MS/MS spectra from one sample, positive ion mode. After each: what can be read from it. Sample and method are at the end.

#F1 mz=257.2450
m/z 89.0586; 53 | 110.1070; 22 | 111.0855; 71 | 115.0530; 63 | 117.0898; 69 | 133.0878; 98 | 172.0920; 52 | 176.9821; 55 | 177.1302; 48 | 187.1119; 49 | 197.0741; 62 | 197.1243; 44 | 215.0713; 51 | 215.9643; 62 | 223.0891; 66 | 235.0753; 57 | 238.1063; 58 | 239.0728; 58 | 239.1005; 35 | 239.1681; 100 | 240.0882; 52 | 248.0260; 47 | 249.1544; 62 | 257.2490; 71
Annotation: Tentative composition C16H33O2+. This scan alone may not settle the call. Some main peaks are unassigned, so the spectrum may be mixed. It comes off at 165 s.

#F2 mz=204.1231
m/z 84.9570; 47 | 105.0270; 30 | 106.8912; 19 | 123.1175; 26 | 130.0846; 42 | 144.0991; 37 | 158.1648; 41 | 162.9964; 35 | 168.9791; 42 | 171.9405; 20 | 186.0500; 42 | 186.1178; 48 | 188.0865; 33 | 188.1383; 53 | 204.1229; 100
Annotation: Tentative composition C9H18NO4+. The call may need more than this one scan. Some main peaks are unassigned, so the spectrum may be mixed. It comes off at 224 s.

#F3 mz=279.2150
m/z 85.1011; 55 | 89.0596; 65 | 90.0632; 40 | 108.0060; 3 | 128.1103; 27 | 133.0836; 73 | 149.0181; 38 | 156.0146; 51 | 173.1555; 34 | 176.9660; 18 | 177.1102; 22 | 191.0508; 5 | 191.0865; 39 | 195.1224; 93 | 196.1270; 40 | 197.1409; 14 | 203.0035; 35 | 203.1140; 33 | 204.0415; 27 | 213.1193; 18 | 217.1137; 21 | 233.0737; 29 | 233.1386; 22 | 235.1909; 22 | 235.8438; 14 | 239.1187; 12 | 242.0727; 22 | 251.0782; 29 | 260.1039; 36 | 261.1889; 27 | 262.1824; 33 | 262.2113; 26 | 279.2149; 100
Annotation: Small ions: 89.0596 C4H9O2+, 85.1011 C6H13+. Commonly read as 89.0596 (polyethylene glycol unit), though other structures fit. Formula: undetermined. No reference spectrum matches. It comes off at 266 s.

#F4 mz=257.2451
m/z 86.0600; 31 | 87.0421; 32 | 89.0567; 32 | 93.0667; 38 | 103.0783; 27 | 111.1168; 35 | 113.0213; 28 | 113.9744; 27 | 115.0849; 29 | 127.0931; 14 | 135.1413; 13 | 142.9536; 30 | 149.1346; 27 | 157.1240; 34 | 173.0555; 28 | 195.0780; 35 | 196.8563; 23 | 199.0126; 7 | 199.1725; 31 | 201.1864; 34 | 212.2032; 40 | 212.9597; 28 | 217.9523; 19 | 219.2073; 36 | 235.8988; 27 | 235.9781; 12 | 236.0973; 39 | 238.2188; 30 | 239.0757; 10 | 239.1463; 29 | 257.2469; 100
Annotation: Tentative composition C16H33O2+. This scan alone may not settle the call. Some main peaks are unassigned, so the spectrum may be mixed. It comes off at 266 s.

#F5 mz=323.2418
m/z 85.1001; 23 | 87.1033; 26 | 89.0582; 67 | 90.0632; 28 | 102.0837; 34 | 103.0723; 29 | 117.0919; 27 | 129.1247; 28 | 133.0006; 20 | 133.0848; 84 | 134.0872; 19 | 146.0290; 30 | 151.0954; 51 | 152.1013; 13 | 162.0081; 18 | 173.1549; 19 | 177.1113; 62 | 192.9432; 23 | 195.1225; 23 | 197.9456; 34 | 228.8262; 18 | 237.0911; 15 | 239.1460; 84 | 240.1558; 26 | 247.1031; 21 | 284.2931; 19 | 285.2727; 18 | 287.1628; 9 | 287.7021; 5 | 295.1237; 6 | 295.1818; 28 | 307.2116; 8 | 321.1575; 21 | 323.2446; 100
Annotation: C16H35O6+; most likely C16H34O6 as [M+H]+. No structure assigned. It comes off at 269 s.

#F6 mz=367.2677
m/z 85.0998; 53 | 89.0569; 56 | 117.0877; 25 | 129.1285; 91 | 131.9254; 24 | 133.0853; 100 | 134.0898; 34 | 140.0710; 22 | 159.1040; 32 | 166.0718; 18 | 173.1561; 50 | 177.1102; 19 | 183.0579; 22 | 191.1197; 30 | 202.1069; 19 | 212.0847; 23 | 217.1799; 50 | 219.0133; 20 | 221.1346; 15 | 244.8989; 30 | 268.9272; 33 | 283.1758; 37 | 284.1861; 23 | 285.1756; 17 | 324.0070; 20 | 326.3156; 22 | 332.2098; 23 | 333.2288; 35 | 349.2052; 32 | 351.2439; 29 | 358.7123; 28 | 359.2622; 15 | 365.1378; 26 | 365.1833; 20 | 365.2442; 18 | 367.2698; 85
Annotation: Small ions: 129.1285 C8H17O+, 85.0998 C6H13+. Formula: undetermined. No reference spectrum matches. It comes off at 272 s.

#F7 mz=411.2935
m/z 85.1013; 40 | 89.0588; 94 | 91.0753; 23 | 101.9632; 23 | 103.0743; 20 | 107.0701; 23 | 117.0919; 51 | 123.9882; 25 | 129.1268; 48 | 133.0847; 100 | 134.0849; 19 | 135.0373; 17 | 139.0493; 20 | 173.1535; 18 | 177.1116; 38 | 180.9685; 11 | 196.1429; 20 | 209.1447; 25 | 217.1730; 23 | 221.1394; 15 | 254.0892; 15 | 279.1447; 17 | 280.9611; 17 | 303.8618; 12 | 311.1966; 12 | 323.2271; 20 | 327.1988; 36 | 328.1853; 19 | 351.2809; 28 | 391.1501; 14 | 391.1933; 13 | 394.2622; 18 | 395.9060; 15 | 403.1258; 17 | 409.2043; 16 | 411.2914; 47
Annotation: Tentative composition C24H43O3S+. It comes off at 275 s.

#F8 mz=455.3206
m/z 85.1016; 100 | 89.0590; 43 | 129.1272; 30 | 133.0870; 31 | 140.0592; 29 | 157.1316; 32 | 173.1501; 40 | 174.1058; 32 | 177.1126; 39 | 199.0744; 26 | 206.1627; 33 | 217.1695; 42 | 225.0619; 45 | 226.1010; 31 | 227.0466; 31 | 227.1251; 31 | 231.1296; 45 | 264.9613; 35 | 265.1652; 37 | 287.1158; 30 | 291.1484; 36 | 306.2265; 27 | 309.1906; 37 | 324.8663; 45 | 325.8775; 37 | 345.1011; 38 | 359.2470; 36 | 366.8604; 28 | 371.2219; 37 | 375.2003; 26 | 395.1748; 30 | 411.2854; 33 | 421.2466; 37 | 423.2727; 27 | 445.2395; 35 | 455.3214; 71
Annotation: Small ions: 89.0590 C4H9O2+, 85.1016 C6H13+. Commonly read as 89.0590 (polyethylene glycol unit), though other structures fit. Formula: undetermined. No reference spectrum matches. It comes off at 279 s.

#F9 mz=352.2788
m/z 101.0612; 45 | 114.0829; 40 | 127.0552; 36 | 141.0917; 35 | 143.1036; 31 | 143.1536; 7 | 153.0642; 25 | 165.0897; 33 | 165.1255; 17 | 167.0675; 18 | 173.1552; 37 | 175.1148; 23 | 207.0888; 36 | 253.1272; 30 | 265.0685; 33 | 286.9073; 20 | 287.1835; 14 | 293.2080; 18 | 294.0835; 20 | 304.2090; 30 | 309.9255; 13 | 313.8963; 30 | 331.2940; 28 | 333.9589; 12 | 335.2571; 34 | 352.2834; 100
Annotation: Tentative composition C19H39NNaO3+. Another ion of the same compound would help confirm this. Some main peaks are unassigned, so the spectrum may be mixed. It comes off at 314 s.

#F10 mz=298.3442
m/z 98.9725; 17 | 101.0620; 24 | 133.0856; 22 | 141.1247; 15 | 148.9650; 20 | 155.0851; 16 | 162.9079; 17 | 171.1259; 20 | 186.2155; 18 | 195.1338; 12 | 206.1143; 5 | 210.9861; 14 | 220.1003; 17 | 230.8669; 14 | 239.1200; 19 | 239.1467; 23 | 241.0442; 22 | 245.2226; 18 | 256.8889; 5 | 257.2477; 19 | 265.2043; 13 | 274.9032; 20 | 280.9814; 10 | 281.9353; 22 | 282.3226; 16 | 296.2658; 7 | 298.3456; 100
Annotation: Tentative composition C20H44N+. This scan alone may not settle the call. Some main peaks are unassigned, so the spectrum may be mixed. It comes off at 376 s.

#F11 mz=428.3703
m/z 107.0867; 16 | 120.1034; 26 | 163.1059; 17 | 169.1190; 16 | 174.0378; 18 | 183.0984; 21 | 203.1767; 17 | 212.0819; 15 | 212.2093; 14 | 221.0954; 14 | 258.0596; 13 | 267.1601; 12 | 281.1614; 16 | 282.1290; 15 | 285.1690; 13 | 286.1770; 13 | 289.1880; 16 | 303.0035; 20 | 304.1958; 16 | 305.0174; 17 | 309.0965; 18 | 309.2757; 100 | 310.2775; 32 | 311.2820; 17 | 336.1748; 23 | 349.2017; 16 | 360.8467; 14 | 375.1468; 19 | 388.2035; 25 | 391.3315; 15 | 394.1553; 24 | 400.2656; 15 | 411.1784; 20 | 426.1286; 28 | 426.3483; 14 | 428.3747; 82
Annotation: Tentative composition C25H50NO4+. This scan alone may not settle the call. Some main peaks are unassigned, so the spectrum may be mixed. It comes off at 385 s.

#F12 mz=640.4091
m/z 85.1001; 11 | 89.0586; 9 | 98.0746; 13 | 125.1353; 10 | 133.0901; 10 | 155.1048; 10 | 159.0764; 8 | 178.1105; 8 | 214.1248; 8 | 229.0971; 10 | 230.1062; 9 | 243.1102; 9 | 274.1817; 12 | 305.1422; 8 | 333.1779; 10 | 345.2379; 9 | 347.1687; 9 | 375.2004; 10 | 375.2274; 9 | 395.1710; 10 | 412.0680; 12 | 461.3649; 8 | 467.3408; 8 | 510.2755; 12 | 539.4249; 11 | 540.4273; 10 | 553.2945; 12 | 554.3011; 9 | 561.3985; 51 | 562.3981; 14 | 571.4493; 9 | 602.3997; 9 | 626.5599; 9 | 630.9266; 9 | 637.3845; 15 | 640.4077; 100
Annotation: Small ions: 89.0586 C4H9O2+, 85.1001 C6H13+. Commonly read as 89.0586 (polyethylene glycol unit), though other structures fit. Formula: undetermined. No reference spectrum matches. It comes off at 400 s.

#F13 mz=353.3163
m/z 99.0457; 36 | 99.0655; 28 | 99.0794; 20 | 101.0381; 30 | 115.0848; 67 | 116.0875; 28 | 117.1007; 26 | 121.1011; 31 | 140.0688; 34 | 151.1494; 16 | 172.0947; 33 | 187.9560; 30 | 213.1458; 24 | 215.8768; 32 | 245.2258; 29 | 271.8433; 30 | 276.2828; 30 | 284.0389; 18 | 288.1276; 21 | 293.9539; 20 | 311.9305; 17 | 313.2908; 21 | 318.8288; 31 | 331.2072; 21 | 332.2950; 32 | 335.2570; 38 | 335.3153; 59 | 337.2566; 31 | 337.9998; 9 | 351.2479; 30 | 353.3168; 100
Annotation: Tentative composition C21H41N2O2+. This scan alone may not settle the call. Some main peaks are unassigned, so the spectrum may be mixed. It comes off at 423 s.

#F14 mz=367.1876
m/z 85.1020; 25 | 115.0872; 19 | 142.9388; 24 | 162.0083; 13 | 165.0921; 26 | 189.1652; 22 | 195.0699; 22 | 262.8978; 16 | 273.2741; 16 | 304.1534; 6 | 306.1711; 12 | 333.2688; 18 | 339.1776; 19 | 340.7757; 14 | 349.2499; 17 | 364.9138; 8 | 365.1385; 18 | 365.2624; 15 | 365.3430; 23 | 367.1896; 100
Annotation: Small ions: 115.0872 C5H11N2O+, 85.1020 C6H13+. Formula: undetermined. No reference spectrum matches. It comes off at 442 s.

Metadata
Organism: Homo sapiens
Acquired on: maXis
Clinical group: healthy
Material: skin swab, Foot
Treatment: personal products before study
Method: C18 positive ESI, maXis Q-TOF
Time: week 0
Title: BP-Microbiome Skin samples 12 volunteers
